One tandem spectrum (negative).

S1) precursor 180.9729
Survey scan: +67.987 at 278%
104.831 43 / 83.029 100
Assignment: Reads as inorganic or metal-containing ion. A better scan would help confirm this. Confidence 0.78. Elutes at 10.8 min. CE 15.

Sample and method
Mass spectrometer: Waters SYNAPT G2-S
